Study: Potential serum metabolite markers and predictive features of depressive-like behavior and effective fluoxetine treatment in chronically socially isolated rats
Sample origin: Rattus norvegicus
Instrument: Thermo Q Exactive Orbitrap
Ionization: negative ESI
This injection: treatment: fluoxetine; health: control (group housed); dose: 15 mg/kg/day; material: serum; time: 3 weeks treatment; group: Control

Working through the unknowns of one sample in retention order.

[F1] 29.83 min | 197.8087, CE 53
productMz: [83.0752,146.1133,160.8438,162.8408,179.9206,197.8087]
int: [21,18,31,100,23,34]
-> Reads as inorganic or metal-containing ion.

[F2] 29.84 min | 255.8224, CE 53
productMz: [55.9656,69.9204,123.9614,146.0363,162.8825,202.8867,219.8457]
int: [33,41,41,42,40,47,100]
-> Reads as inorganic or metal-containing ion.

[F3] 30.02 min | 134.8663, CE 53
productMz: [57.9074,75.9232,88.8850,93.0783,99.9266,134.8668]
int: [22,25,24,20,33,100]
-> Reads as inorganic or metal-containing ion. The spectrum may be mixed.

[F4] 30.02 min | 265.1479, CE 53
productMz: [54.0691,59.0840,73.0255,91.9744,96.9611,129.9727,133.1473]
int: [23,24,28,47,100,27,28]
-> Best ion formula, uncertain: C12H25O4S-. Some main peaks are unassigned, so the spectrum may be mixed.

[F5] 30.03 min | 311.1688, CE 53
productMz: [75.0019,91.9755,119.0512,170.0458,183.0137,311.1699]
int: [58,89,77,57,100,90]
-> Best ion formula, uncertain: C17H27O3S-. This scan alone may not settle the call.

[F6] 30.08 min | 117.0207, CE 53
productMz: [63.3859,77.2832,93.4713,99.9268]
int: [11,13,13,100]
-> Reads as inorganic or metal-containing ion. This scan alone may not settle the call. The spectrum may be mixed.

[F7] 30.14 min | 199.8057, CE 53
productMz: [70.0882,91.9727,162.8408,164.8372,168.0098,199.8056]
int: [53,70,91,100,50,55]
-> Reads as inorganic or metal-containing ion.

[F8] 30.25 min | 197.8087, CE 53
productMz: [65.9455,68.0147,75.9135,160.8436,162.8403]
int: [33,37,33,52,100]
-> Reads as inorganic or metal-containing ion.

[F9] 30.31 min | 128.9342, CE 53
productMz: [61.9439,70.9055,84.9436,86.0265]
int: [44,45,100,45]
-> Reads as inorganic or metal-containing ion.

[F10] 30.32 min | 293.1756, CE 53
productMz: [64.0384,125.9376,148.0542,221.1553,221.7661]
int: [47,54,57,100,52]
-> Best ion formula, uncertain: C17H25O4-.

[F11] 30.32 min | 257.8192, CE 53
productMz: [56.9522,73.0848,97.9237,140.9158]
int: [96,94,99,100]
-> Reads as inorganic or metal-containing ion.

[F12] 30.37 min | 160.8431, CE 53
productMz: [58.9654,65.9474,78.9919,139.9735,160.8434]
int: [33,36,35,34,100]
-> Reads as inorganic or metal-containing ion.

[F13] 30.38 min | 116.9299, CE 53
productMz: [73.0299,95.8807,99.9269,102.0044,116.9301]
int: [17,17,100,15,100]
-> Reads as inorganic or metal-containing ion. The spectrum may be mixed.

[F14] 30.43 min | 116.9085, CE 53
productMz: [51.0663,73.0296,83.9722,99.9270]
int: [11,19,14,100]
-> Reads as inorganic or metal-containing ion. This scan alone may not settle the call. The spectrum may be mixed.

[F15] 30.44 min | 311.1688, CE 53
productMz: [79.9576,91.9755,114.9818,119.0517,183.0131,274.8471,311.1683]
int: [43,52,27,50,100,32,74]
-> Composition C17H27O3S-; not identified further. This scan alone may not settle the call.

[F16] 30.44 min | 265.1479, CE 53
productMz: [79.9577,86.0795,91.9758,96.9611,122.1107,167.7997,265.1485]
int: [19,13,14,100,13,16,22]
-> Best ion formula, uncertain: C12H25O4S-. Likely class: Organic sulfuric acids and derivatives.
Ranked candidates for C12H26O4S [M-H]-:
  Dodecyl sulfate, CCCCCCCCCCCCOS(=O)(=O)O: 0.30
  10-methylundecyl hydrogen sulfate, CC(C)CCCCCCCCCOS(=O)(=O)O: 0.03
  7-methylundecyl hydrogen sulfate, CCCCC(C)CCCCCCOS(=O)(=O)O: 0.03
  none of these: 0.64

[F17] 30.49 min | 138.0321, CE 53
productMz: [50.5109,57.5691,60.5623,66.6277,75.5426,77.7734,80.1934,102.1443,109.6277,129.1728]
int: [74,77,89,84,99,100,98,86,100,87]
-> Best ion formula, uncertain: C3H9NO3P-. This scan alone may not settle the call. Some main peaks are unassigned, so the spectrum may be mixed.

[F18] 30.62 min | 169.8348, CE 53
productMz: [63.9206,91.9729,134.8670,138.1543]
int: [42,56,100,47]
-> Reads as inorganic or metal-containing ion.

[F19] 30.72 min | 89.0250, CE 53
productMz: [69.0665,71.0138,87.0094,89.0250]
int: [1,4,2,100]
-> Likely formula C3H6O3 ([M-H]-, ion C3H5O3-).
Ranked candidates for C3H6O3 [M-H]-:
  Dihydroxyacetone, O=C(CO)CO: 0.15
  Lactic acid, CC(O)C(=O)O: 0.04
  none of these: 0.81

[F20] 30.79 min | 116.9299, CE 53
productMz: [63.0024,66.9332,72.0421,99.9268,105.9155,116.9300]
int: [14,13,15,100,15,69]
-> Reads as inorganic or metal-containing ion. The spectrum may be mixed.

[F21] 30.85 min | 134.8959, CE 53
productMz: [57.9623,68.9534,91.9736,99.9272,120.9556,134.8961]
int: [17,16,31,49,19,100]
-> Reads as inorganic or metal-containing ion. The spectrum may be mixed.

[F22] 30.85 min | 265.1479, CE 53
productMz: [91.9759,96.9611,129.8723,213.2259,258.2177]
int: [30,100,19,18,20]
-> Best ion formula, uncertain: C12H25O4S-. Likely class: Organic sulfuric acids and derivatives.
Ranked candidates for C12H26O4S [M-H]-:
  Dodecyl sulfate, CCCCCCCCCCCCOS(=O)(=O)O: 0.30
  none of these: 0.70

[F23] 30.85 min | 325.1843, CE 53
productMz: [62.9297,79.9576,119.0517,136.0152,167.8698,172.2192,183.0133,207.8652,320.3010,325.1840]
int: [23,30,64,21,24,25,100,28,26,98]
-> Best ion formula, uncertain: C18H29O3S-.

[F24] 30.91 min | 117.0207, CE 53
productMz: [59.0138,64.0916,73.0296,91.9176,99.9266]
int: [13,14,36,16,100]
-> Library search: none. No confident formula. The spectrum may be mixed.

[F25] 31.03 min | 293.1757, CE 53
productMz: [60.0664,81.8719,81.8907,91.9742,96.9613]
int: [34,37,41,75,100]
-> Best ion formula, uncertain: C17H25O4-. Some main peaks are unassigned, so the spectrum may be mixed.

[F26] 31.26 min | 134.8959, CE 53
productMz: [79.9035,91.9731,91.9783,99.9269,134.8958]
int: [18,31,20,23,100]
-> Reads as inorganic or metal-containing ion. The spectrum may be mixed.

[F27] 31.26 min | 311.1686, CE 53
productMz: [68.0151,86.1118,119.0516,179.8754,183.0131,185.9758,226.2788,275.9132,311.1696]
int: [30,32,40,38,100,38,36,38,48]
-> Likely formula C17H28O3S ([M-H]-, ion C17H27O3S-). Some main peaks are unassigned, so the spectrum may be mixed.

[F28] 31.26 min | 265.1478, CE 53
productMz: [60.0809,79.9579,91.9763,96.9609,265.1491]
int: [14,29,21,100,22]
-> Best ion formula, uncertain: C12H25O4S-. Likely class: Organic sulfuric acids and derivatives.
Ranked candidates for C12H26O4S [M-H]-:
  Dodecyl sulfate, CCCCCCCCCCCCOS(=O)(=O)O: 0.30
  none of these: 0.70

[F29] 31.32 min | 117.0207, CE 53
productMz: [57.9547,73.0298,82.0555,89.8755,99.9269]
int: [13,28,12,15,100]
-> Reads as inorganic or metal-containing ion. The spectrum may be mixed.

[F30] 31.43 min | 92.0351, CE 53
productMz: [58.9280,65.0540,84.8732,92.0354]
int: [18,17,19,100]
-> Best ion formula, uncertain: C2H6NO3-.
